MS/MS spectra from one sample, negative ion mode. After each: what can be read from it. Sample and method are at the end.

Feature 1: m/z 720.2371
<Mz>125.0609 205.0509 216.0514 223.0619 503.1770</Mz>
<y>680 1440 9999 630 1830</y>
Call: Low-mass fragments fit 125.0609 C7H9O2-. Formula candidates: C30H42NO19-, score 0.45. Collision energy 27.5.

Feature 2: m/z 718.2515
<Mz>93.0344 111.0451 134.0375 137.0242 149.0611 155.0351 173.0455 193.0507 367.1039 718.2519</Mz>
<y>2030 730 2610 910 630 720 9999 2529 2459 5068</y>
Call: Low-mass fragments fit 155.0351 C7H7O4-, 111.0451 C6H7O2-, 93.0344 C6H5O-. Formula candidates: C38H40NO13-, score 0.31. Collision energy 27.5.

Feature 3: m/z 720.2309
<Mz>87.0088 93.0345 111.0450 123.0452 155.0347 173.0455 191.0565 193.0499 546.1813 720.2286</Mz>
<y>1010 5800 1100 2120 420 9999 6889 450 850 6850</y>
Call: Formula candidates: C37H38NO14-, score 0.61; C29H42N3O16S-, score 0.09. If right, neutral C37H39NO14, [M-H]-. Assuming C37H38NO14-: fragment formulas: 193.0499 C10H9O4-, 191.0565 C7H11O6-, 173.0455 C7H9O5-, 155.0347 C7H7O4-, 123.0452 C7H7O2-, 111.0450 C6H7O2-, 93.0345 C6H5O-, 87.0088 C3H3O3-. Collision energy 27.5.

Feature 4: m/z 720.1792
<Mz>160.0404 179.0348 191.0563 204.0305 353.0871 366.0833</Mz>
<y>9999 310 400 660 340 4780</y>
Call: Formula candidates: C32H34NO18-, score 0.51. If right, neutral C32H35NO18, [M-H]-. Assuming C32H34NO18-: peaks explained: 366.0833 C16H16NO9-, 204.0305 C10H6NO4-, 191.0563 C7H11O6-, 160.0404 C9H6NO2-. Collision energy 27.5.

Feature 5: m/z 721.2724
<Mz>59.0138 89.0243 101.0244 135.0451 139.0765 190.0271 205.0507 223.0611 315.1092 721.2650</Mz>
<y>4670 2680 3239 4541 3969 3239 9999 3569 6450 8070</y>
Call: Formula candidates: C35H45O16-, score 0.88. If right, neutral C35H46O16, [M-H]-. Assuming C35H45O16-: fragment formulas: 315.1092 C14H19O8-, 223.0611 C11H11O5-, 205.0507 C11H9O4-, 139.0765 C8H11O2-, 135.0451 C8H7O2-, 101.0244 C4H5O3-, 89.0243 C3H5O3-, 59.0138 C2H3O2-. Collision energy 27.5.

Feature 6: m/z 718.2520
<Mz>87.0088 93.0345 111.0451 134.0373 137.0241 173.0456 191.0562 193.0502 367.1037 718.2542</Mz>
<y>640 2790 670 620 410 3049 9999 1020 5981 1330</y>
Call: Low-mass fragments fit 111.0451 C6H7O2-, 93.0345 C6H5O-, 87.0088 C3H3O3-. Formula candidates: C38H40NO13-, score 0.23. Collision energy 27.5.

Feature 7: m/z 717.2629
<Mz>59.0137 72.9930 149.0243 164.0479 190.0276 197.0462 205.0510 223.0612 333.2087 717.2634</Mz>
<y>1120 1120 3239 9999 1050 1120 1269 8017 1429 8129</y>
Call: Formula candidates: C32H45O18-, score 0.50. If right, neutral C32H46O18, [M-H]-. Assuming C32H45O18-: main product ions: 333.2087 C20H29O4-, 223.0612 C11H11O5-, 205.0510 C11H9O4-, 197.0462 C9H9O5-, 149.0243 C8H5O3-, 72.9930 C2HO3-, 59.0137 C2H3O2-. Collision energy 27.5.

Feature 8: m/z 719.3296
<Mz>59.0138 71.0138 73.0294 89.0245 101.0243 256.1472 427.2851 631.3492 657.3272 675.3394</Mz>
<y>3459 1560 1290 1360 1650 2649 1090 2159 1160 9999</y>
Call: Precursor loses CO2 to 675.3394. Formula candidates: C37H51O14-, score 0.53. If right, neutral C37H52O14, [M-H]-. Assuming C37H51O14-: peaks explained: 675.3394 C36H51O12-, 657.3272 C36H49O11-, 631.3492 C35H51O10-, 427.2851 C27H39O4-, 101.0243 C4H5O3-, 89.0245 C3H5O3-, 73.0294 C3H5O2-, 71.0138 C3H3O2-, 59.0138 C2H3O2-. Collision energy 27.5.

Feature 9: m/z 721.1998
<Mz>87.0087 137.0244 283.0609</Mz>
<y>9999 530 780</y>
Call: Best ion formula, uncertain: C33H37O18-. Collision energy 27.5.
Assigned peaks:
- 87.0087: C3H3O3-
- 137.0244: C7H5O3-
- 283.0609: C16H11O5-

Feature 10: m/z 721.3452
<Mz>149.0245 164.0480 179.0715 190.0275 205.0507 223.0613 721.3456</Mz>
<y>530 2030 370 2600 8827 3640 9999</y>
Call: Best ion formula, uncertain: C37H53O14-. Collision energy 27.5.
Assigned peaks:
- 149.0245: C8H5O3-
- 164.0480: C9H8O3-•
- 179.0715: C10H11O3-
- 190.0275: C10H6O4-•
- 205.0507: C11H9O4-
- 223.0613: C11H11O5-
- 721.3456: C37H53O14- (precursor)

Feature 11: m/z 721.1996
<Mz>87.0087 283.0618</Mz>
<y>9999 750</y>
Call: Best ion formula, uncertain: C33H37O18-. Collision energy 27.5.
Assigned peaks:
- 87.0087: C3H3O3-
- 283.0618: C16H11O5-

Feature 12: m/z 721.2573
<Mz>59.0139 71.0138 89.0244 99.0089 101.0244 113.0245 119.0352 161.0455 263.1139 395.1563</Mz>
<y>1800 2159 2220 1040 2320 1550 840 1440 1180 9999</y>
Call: Best ion formula, uncertain: C31H45O19-. Collision energy 27.5.
Assigned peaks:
- 59.0139: C2H3O2-
- 71.0138: C3H3O2-
- 89.0244: C3H5O3-
- 99.0089: C4H3O3-
- 101.0244: C4H5O3-
- 113.0245: C5H5O3-
- 119.0352: C4H7O4-
- 161.0455: C6H9O5-
- 263.1139: C11H19O7-
- 395.1563: C16H27O11-

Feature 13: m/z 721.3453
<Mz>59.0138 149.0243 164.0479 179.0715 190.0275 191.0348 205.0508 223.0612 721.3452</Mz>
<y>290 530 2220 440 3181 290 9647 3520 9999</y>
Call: Best ion formula, uncertain: C37H53O14-. Collision energy 27.5.
Assigned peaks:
- 149.0243: C8H5O3-
- 164.0479: C9H8O3-•
- 179.0715: C10H11O3-
- 190.0275: C10H6O4-•
- 205.0508: C11H9O4-
- 223.0612: C11H11O5-
- 721.3452: C37H53O14- (precursor)

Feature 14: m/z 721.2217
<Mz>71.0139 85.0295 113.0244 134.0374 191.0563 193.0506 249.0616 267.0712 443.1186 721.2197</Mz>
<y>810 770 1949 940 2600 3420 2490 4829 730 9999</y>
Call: Low-mass fragments fit 113.0244 C5H5O3-, 85.0295 C4H5O2-, 71.0139 C3H3O2-. Formula candidates: C30H41O20-, score 0.29. Collision energy 27.5.

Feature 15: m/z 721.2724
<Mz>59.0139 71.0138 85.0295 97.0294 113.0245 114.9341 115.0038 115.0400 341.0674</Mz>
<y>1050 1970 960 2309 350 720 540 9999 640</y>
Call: Best ion formula, uncertain: C35H45O16-. Collision energy 27.5.
Assigned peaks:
- 59.0139: C2H3O2-
- 71.0138: C3H3O2-
- 85.0295: C4H5O2-
- 97.0294: C5H5O2-
- 115.0038: C4H3O4-
- 115.0400: C5H7O3-
- 341.0674: C18H13O7-

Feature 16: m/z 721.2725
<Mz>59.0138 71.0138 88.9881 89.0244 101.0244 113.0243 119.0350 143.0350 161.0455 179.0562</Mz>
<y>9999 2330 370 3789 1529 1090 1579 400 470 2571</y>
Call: Best ion formula, uncertain: C35H45O16-. Collision energy 27.5.
Assigned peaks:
- 59.0138: C2H3O2-
- 71.0138: C3H3O2-
- 89.0244: C3H5O3-
- 101.0244: C4H5O3-
- 113.0243: C5H5O3-
- 119.0350: C4H7O4-
- 143.0350: C6H7O4-
- 161.0455: C6H9O5-
- 179.0562: C6H11O6-

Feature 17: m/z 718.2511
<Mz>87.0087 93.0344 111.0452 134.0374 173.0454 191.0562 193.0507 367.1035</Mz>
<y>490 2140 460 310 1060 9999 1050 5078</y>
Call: Formula candidates: C38H40NO13-, score 0.61. If right, neutral C38H41NO13, [M-H]-. Assuming C38H40NO13-: main product ions: 367.1035 C17H19O9-, 193.0507 C10H9O4-, 191.0562 C7H11O6-, 173.0454 C7H9O5-, 111.0452 C6H7O2-, 93.0344 C6H5O-, 87.0087 C3H3O3-. Collision energy 27.5.

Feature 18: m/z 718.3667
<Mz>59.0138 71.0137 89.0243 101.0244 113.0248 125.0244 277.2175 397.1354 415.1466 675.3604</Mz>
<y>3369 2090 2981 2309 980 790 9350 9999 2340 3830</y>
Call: Precursor loses HNCO to 675.3604. Formula candidates: C34H56NO15-, score 0.74. Assuming C34H56NO15-: peaks explained: 675.3604 C33H55O14-, 415.1466 C15H27O13-, 397.1354 C15H25O12-, 277.2175 C18H29O2-, 125.0244 C6H5O3-, 113.0248 C5H5O3-, 101.0244 C4H5O3-, 89.0243 C3H5O3-, 71.0137 C3H3O2-, 59.0138 C2H3O2-. Collision energy 27.5.

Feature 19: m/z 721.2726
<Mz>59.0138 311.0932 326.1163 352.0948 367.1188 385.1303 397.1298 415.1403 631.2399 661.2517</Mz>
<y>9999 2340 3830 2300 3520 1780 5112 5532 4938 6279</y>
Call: Best ion formula, uncertain: C35H45O16-. Collision energy 27.5.
Assigned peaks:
- 59.0138: C2H3O2-
- 311.0932: C18H15O5-
- 326.1163: C19H18O5-•
- 352.0948: C20H16O6-•
- 367.1188: C21H19O6-
- 385.1303: C21H21O7-
- 397.1298: C22H21O7-
- 415.1403: C22H23O8-
- 631.2399: C32H39O13- (loss of C3H6O3)
- 661.2517: C33H41O14- (loss of C2H4O2)

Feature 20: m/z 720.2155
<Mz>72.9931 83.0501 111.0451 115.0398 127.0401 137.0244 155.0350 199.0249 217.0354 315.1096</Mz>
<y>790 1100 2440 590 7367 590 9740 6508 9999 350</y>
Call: Formula candidates: C33H38NO17-, score 0.88. If right, neutral C33H39NO17, [M-H]-. Assuming C33H38NO17-: assigned ions: 217.0354 C8H9O7-, 199.0249 C8H7O6-, 155.0350 C7H7O4-, 137.0244 C7H5O3-, 127.0401 C6H7O3-, 115.0398 C5H7O3-, 111.0451 C6H7O2-, 83.0501 C5H7O-, 72.9931 C2HO3-. Collision energy 27.5.

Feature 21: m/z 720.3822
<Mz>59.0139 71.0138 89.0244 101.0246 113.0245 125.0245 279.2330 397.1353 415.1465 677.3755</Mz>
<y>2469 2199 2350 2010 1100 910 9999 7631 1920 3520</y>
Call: Precursor loses HNCO to 677.3755. Low-mass fragments fit 125.0245 C6H5O3-, 113.0245 C5H5O3-, 101.0246 C4H5O3-, 89.0244 C3H5O3-, 71.0138 C3H3O2-, 59.0139 C2H3O2-. Collision energy 27.5.

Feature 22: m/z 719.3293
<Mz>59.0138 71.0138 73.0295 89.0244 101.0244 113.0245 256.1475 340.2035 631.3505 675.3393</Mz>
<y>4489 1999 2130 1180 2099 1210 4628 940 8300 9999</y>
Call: Precursor loses CO2 to 675.3393. Formula candidates: C37H51O14-, score 0.78. Assuming C37H51O14-: main product ions: 675.3393 C36H51O12-, 631.3505 C35H51O10-, 113.0245 C5H5O3-, 101.0244 C4H5O3-, 89.0244 C3H5O3-, 73.0295 C3H5O2-, 71.0138 C3H3O2-, 59.0138 C2H3O2-. Collision energy 27.5.

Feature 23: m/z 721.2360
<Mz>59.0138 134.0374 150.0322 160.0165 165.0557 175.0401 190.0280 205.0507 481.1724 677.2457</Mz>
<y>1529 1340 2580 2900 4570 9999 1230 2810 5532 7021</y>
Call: Ion C34H41O17-, likely [M-H]- of C34H42O17; structure open. Class: Cinnamic acids and derivatives. Collision energy 27.5.
Assigned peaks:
- 59.0138: C2H3O2-
- 134.0374: C8H6O2-•
- 150.0322: C8H6O3-•
- 165.0557: C9H9O3-
- 175.0401: C10H7O3-
- 190.0280: C10H6O4-•
- 205.0507: C11H9O4-
- 481.1724: C23H29O11-
- 677.2457: C33H41O15- (loss of CO2)

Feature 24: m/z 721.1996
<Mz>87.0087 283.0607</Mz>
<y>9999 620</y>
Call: Best ion formula, uncertain: C33H37O18-. Collision energy 27.5.
Assigned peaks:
- 87.0087: C3H3O3-
- 283.0607: C16H11O5-

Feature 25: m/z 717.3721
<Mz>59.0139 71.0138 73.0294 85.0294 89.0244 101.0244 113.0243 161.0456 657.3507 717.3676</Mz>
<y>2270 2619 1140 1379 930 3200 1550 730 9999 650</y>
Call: Best ion formula, uncertain: C35H57O15-. Collision energy 27.5.
Assigned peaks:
- 59.0139: C2H3O2-
- 71.0138: C3H3O2-
- 73.0294: C3H5O2-
- 85.0294: C4H5O2-
- 89.0244: C3H5O3-
- 101.0244: C4H5O3-
- 113.0243: C5H5O3-
- 161.0456: C6H9O5-
- 657.3507: C33H53O13- (loss of C2H4O2)
- 717.3676: C35H57O15- (precursor)

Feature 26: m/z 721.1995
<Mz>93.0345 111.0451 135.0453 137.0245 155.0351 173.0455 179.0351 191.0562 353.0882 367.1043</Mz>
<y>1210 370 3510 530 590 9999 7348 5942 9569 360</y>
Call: Tentatively COc1cc(C=CC(=O)OCC2OC(Oc3ccc(C=CC(=O)OC4CC(O)(C(=O)O)CC(O)C4O)cc3O)C(O)C(O)C2O)cc(OC)c1O or a related isomer (C33H38O18, [M-H]-). Collision energy 27.5.
Assigned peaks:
- 93.0345: C6H5O-
- 135.0453: C8H7O2-
- 137.0245: C7H5O3-
- 155.0351: C7H7O4-
- 173.0455: C7H9O5-
- 179.0351: C9H7O4-
- 191.0562: C7H11O6-
- 353.0882: C16H17O9-

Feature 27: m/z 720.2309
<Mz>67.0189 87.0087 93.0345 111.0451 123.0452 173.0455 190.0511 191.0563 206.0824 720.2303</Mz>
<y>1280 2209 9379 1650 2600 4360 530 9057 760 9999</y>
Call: Low-mass fragments fit 123.0452 C7H7O2-, 111.0451 C6H7O2-, 93.0345 C6H5O-, 87.0087 C3H3O3-, 67.0189 C4H3O-. Formula candidates: C37H38NO14-, score 0.34. Collision energy 27.5.

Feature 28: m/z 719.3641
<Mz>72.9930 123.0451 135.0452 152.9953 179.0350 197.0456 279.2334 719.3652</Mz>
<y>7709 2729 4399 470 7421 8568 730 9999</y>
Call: Formula candidates: C38H55O13-, score 0.72. If right, neutral C38H56O13, [M-H]-. Assuming C38H55O13-: fragment formulas: 279.2334 C18H31O2-, 197.0456 C9H9O5-, 179.0350 C9H7O4-, 135.0452 C8H7O2-, 123.0451 C7H7O2-, 72.9930 C2HO3-. Collision energy 27.5.

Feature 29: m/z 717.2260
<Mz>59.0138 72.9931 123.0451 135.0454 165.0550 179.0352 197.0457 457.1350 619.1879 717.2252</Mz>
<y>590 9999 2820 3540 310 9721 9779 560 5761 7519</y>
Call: Ion C31H41O19-, likely [M-H]- of C31H42O19; structure open. Collision energy 27.5.
Assigned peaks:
- 59.0138: C2H3O2-
- 72.9931: C2HO3-
- 123.0451: C7H7O2-
- 135.0454: C8H7O2-
- 179.0352: C9H7O4-
- 197.0457: C9H9O5-
- 457.1350: C20H25O12-
- 619.1879: C26H35O17- (loss of C5H6O2)
- 717.2252: C31H41O19- (precursor)

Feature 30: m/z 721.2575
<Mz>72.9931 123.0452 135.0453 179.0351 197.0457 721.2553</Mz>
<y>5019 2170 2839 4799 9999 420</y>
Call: Formula candidates: C31H45O19-, score 0.73. Assuming C31H45O19-: fragment formulas: 197.0457 C9H9O5-, 179.0351 C9H7O4-, 135.0453 C8H7O2-, 123.0452 C7H7O2-, 72.9931 C2HO3-. Collision energy 27.5.

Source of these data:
Organism listed for the study: Coptis chinensis
Acquired on: Q Exactive
Dataset: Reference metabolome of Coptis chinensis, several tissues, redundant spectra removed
